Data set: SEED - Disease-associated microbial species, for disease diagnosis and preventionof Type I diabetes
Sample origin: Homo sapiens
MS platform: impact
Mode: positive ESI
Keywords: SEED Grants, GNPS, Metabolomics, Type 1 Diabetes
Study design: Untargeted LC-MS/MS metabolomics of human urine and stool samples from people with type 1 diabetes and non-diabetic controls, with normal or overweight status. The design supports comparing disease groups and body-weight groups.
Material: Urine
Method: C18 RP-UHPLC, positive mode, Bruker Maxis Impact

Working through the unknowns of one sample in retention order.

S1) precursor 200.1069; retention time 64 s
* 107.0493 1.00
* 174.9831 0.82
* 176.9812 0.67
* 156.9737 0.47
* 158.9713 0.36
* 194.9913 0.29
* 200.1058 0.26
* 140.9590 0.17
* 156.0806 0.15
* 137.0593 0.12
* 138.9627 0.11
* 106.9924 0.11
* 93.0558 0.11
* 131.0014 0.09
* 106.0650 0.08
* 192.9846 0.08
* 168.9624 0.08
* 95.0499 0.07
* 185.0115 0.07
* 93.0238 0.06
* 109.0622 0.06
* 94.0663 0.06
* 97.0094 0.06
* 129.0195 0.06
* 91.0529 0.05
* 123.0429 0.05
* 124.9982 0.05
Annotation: C13H14NO+; most likely C13H13NO as [M+H]+. No structure assigned. Much of the strong signal is not assigned to this ion.

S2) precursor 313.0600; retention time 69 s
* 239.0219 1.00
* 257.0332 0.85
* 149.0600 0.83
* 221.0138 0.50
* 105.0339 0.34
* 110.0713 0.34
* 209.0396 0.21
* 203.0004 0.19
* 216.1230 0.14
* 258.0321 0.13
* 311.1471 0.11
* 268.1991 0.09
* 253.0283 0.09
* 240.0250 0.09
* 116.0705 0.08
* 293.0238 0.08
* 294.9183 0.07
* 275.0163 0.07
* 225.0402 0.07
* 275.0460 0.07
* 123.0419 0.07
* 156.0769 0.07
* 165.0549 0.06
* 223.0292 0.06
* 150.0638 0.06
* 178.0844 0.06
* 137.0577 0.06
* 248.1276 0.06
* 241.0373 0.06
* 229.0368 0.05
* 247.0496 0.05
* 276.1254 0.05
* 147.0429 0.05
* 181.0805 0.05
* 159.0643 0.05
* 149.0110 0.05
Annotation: Low-mass fragments fit 116.0705 C5H10NO2+. Tentative formulas, best first: C11H13N4O5S+ 0.31. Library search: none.

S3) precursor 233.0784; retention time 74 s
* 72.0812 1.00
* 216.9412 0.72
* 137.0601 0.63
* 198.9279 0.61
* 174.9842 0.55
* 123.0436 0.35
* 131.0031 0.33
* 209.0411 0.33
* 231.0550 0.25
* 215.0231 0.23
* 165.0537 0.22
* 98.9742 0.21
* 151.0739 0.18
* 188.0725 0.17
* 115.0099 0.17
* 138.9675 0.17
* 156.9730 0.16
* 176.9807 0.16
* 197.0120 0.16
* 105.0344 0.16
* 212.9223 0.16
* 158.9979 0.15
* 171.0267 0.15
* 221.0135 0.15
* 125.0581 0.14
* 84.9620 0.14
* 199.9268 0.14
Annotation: The ion is C11H14NaO4+. Another ion of the same compound would help confirm this. Much of the strong signal is not assigned to this ion.

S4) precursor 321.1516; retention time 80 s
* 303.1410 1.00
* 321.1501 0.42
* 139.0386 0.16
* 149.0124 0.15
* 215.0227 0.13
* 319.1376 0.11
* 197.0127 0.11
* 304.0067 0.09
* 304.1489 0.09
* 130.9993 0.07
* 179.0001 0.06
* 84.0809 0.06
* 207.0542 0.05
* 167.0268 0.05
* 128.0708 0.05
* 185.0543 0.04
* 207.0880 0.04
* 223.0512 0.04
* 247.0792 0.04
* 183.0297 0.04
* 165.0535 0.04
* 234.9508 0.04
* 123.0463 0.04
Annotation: Neutral losses: H2O to 303.1410. Low-mass fragments fit 84.0809 C5H10N+. No formula scored well. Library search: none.

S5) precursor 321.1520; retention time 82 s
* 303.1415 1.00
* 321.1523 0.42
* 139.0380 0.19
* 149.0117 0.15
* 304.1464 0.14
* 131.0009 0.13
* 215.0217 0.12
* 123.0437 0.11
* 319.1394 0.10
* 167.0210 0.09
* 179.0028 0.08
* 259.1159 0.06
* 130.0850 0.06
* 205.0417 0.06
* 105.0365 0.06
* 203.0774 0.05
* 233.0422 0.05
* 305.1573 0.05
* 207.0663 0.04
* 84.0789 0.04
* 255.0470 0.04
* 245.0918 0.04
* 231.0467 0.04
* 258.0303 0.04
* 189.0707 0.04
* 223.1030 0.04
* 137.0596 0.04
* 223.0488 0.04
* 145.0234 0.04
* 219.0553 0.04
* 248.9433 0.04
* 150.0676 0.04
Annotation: Neutral losses: H2O to 303.1415. No formula scored well. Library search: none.

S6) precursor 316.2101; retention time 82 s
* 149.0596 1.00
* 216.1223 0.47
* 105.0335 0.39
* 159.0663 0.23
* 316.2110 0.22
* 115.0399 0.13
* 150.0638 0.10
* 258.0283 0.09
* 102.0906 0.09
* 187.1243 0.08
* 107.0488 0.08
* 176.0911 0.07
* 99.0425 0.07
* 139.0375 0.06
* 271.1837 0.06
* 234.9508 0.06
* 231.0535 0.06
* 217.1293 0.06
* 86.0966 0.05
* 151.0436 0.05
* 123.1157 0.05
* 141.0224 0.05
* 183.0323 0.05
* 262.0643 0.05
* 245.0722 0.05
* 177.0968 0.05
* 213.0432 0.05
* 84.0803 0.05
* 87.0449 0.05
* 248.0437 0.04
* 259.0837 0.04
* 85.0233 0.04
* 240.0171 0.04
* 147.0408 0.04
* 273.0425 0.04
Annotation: Tentatively COC(=O)CCC(=O)OCCN1C(C)(C)CC(O)CC1(C)C or a related isomer (C16H29NO5, [M+H]+).
Structure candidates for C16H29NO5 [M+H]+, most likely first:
  0.41 COC(=O)CCC(=O)OCCN1C(C)(C)CC(O)CC1(C)C
  0.07 C=C(CC(=O)OC)OOCCN1C(C)(C)CC(O)CC1(C)C
  0.05 COC(=O)CCC(=O)OCCN1C(C)(C)CCC(O)C1(C)C
  0.47 none of these
Annotated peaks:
  m/z 316.2110 precursor
  m/z 216.1223 C10H18NO4+
  m/z 176.0911 C7H14NO4+
  m/z 159.0663 C7H11O4+
  m/z 149.0596 C9H9O2+
  m/z 139.0375 C7H7O3+
  m/z 123.1157 C9H15+
  m/z 115.0399 C5H7O3+
  m/z 107.0488 C7H7O+
  m/z 105.0335 C7H5O+
  m/z 102.0906 C5H12NO+
  m/z 99.0425 C5H7O2+
  m/z 87.0449 C4H7O2+
  m/z 86.0966 C5H12N+
  m/z 84.0803 C5H10N+

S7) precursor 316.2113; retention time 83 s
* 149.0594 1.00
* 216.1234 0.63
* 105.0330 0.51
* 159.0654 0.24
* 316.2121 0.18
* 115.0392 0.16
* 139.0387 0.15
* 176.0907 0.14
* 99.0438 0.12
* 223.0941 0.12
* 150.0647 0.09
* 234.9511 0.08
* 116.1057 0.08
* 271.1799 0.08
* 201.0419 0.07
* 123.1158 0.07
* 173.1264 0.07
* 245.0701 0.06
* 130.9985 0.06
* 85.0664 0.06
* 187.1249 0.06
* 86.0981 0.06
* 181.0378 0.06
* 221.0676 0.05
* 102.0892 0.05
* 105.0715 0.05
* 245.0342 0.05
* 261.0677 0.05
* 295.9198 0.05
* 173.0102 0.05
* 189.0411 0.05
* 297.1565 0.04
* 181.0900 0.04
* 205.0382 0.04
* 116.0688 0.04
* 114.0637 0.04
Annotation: Tentatively COC(=O)CCC(=O)OCCN1C(C)(C)CC(O)CC1(C)C or a related isomer (C16H29NO5, [M+H]+).
Structure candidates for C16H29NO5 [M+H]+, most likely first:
  0.41 COC(=O)CCC(=O)OCCN1C(C)(C)CC(O)CC1(C)C
  0.07 C=C(CC(=O)OC)OOCCN1C(C)(C)CC(O)CC1(C)C
  0.05 COC(=O)CCC(=O)OCCN1C(C)(C)CCC(O)C1(C)C
  0.47 none of these
Annotated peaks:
  m/z 316.2121 precursor
  m/z 216.1234 C10H18NO4+
  m/z 176.0907 C7H14NO4+
  m/z 159.0654 C7H11O4+
  m/z 149.0594 C9H9O2+
  m/z 139.0387 C7H7O3+
  m/z 130.9985 C4H3O5+
  m/z 123.1158 C9H15+
  m/z 116.1057 C6H14NO+
  m/z 116.0688 C5H10NO2+
  m/z 115.0392 C5H7O3+
  m/z 105.0715 C8H9+
  m/z 105.0330 C7H5O+
  m/z 99.0438 C5H7O2+
  m/z 86.0981 C5H12N+
  m/z 85.0664 C5H9O+

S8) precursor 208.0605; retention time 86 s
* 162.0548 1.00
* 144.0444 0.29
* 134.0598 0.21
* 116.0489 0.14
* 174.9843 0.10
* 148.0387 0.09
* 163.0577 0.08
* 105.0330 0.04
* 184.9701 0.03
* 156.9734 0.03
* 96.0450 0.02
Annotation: C10H10NO4+; most likely C10H9NO4 as [M+H]+. No structure assigned. Class: Indoles and derivatives. This scan alone may not settle the call.
Structure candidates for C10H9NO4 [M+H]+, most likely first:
  0.12 2-(7-hydroxy-2-oxo-1,3-dihydroindol-3-yl)acetic acid, O=C(O)CC1C(=O)Nc2c(O)cccc21
  0.04 2-(6-hydroxy-2-oxo-1,3-dihydroindol-3-yl)acetic acid, O=C(O)CC1C(=O)Nc2cc(O)ccc21
  0.03 2-(5-hydroxy-2-oxo-1,3-dihydroindol-3-yl)acetic acid, O=C(O)CC1C(=O)Nc2ccc(O)cc21 (in silico)
  0.81 none of these
Annotated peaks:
  m/z 162.0548 C9H8NO2+ loss of CH2O2
  m/z 148.0387 C8H6NO2+ loss of C2H4O2
  m/z 144.0444 C9H6NO+ loss of CH2O2 + H2O
  m/z 134.0598 C8H8NO+ loss of C2H2O3
  m/z 116.0489 C8H6N+ loss of C2H4O4
  m/z 105.0330 C7H5O+

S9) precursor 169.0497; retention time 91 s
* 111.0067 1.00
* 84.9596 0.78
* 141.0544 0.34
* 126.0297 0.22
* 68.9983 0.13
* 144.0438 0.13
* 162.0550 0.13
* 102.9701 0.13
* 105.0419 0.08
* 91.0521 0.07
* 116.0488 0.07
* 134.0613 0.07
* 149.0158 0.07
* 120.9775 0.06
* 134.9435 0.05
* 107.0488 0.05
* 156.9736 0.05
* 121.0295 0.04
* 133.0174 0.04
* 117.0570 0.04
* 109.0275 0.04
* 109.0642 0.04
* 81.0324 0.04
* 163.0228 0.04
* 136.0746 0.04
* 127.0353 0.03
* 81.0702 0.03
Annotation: [M+H]+ of C8H8O4; best candidate, uncertain: 2,6-Dimethoxyquinone, COC1=CC(=O)C=C(OC)C1=O. Class: Organooxygen compounds.
Structure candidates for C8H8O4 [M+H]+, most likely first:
  0.51 2,6-Dimethoxyquinone, COC1=CC(=O)C=C(OC)C1=O
  0.14 2,5-Dimethoxy-1,4-benzoquinone, COC1=CC(=O)C(OC)=CC1=O
  0.06 3,5-dimethoxycyclohexa-3,5-diene-1,2-dione, COC1=CC(=O)C(=O)C(OC)=C1
  0.05 4,5-dimethoxycyclohexa-3,5-diene-1,2-dione, COC1=CC(=O)C(=O)C=C1OC
  0.03 2,3-Dimethoxy-1,4-benzoquinone, COC1=C(OC)C(=O)C=CC1=O
  0.21 none of these
Annotated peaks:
  m/z 141.0544 C7H9O3+ loss of CO
  m/z 121.0295 C7H5O2+ loss of CH4O2
  m/z 111.0067 C5H3O3+ loss of C3H6O
  m/z 107.0488 C7H7O+ loss of CH2O3
  m/z 68.9983 C3HO2+

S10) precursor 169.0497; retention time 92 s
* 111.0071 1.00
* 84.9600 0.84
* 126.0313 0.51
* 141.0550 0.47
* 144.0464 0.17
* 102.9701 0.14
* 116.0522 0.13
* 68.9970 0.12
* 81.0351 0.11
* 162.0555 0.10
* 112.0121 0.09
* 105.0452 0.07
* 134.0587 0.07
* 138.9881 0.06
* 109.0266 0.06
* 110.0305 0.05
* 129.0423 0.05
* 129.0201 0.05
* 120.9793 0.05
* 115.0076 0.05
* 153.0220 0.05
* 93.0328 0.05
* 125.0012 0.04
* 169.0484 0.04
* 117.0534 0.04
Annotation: [M+H]+ of C8H8O4; best candidate, uncertain: 2,6-Dimethoxyquinone, COC1=CC(=O)C=C(OC)C1=O. Class: Organooxygen compounds.
Structure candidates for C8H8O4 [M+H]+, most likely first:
  0.51 2,6-Dimethoxyquinone, COC1=CC(=O)C=C(OC)C1=O
  0.14 2,5-Dimethoxy-1,4-benzoquinone, COC1=CC(=O)C(OC)=CC1=O
  0.06 3,5-dimethoxycyclohexa-3,5-diene-1,2-dione, COC1=CC(=O)C(=O)C(OC)=C1
  0.05 4,5-dimethoxycyclohexa-3,5-diene-1,2-dione, COC1=CC(=O)C(=O)C=C1OC
  0.03 2,3-Dimethoxy-1,4-benzoquinone, COC1=C(OC)C(=O)C=CC1=O
  0.21 none of these
Annotated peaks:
  m/z 169.0484 precursor
  m/z 141.0550 C7H9O3+ loss of CO
  m/z 129.0201 C5H5O4+ loss of C3H4
  m/z 111.0071 C5H3O3+ loss of C3H6O
  m/z 109.0266 C6H5O2+ loss of C2H4O2
  m/z 93.0328 C6H5O+ loss of C2H4O3
  m/z 81.0351 C5H5O+ loss of C3H4O3
  m/z 68.9970 C3HO2+

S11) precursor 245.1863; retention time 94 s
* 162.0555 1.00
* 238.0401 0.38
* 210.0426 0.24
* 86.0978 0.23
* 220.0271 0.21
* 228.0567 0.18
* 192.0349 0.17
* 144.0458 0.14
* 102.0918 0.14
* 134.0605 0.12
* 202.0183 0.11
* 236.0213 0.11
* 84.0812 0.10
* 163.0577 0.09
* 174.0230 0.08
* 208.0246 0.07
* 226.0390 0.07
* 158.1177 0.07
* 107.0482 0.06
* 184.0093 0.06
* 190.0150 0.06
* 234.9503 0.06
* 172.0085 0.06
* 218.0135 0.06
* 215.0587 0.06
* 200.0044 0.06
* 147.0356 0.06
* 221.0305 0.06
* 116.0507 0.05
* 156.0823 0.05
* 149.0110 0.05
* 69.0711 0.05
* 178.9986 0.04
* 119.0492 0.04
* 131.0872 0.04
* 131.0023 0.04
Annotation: The ion is C12H25N2O3+. This scan alone may not settle the call. Much of the strong signal is not assigned to this ion.

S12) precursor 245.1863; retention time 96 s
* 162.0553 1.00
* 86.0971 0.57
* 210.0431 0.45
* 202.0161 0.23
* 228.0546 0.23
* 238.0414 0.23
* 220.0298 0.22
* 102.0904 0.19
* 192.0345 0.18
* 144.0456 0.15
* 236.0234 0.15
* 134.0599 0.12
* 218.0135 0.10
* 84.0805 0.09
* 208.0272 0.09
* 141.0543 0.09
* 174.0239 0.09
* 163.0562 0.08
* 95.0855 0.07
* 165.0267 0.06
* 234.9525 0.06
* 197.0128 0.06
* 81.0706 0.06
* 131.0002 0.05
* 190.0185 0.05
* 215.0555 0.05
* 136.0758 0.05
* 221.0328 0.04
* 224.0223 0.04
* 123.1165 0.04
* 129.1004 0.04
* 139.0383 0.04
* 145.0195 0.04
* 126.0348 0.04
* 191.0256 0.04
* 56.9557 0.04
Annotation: The ion is C12H25N2O3+. This scan alone may not settle the call. Much of the strong signal is not assigned to this ion.

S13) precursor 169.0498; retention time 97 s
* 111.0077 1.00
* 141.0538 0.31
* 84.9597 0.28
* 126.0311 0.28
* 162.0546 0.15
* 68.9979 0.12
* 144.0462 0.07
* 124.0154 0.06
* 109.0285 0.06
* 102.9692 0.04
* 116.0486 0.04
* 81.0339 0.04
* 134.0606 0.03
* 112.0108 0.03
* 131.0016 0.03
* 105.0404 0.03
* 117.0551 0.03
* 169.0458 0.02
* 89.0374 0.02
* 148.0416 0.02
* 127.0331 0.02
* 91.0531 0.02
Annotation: [M+H]+ of C8H8O4; best candidate, uncertain: 2,6-Dimethoxyquinone, COC1=CC(=O)C=C(OC)C1=O.
Structure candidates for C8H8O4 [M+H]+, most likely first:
  0.59 2,6-Dimethoxyquinone, COC1=CC(=O)C=C(OC)C1=O
  0.14 2,5-Dimethoxy-1,4-benzoquinone, COC1=CC(=O)C(OC)=CC1=O
  0.05 4,5-dimethoxycyclohexa-3,5-diene-1,2-dione, COC1=CC(=O)C(=O)C=C1OC
  0.04 3,5-dimethoxycyclohexa-3,5-diene-1,2-dione, COC1=CC(=O)C(=O)C(OC)=C1
  0.18 none of these
Annotated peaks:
  m/z 141.0538 C7H9O3+ loss of CO
  m/z 111.0077 C5H3O3+ loss of C3H6O
  m/z 109.0285 C6H5O2+ loss of C2H4O2
  m/z 68.9979 C3HO2+

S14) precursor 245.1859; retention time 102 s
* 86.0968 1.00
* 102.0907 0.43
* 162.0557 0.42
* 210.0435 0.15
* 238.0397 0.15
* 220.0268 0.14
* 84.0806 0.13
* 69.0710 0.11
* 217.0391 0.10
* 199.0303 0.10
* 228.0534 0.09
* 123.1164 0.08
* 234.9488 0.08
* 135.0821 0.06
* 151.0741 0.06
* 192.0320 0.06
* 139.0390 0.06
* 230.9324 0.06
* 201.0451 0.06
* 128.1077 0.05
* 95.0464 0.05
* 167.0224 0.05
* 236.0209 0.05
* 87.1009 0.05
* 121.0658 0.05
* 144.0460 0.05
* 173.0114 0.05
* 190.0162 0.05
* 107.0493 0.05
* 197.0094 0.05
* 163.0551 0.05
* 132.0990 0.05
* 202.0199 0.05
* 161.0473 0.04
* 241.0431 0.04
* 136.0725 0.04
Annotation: Tentatively H-Leu-Ile-OH, CCC(C)C(NC(=O)C(N)CC(C)C)C(=O)O or a related isomer (C12H24N2O3, [M+H]+).
Structure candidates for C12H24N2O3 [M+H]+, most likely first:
  0.11 Isoleucylisoleucine, CCC(C)C(N)C(=O)NC(C(=O)O)C(C)CC
  0.04 H-Leu-Ile-OH, CCC(C)C(NC(=O)C(N)CC(C)C)C(=O)O
  0.85 none of these
Annotated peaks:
  m/z 135.0821 C9H11O+
  m/z 128.1077 C7H14NO+
  m/z 123.1164 C9H15+
  m/z 121.0658 C8H9O+
  m/z 107.0493 C7H7O+
  m/z 102.0907 C5H12NO+
  m/z 86.0968 C5H12N+
  m/z 84.0806 C5H10N+
  m/z 69.0710 C5H9+

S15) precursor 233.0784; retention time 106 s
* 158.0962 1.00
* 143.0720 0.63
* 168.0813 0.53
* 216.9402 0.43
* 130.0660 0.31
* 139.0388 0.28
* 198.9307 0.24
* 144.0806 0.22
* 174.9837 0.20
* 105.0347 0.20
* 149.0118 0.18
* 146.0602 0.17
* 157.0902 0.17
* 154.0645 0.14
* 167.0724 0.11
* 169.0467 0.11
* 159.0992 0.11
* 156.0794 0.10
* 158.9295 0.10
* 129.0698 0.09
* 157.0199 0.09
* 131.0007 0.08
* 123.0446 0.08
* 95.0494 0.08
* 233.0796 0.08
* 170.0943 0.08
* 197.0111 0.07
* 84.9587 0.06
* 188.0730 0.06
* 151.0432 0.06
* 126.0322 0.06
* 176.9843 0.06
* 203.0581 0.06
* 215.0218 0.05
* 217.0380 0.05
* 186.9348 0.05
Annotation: Tentative composition C11H14NaO4+. Another ion of the same compound would help confirm this. Much of the strong signal is not assigned to this ion.
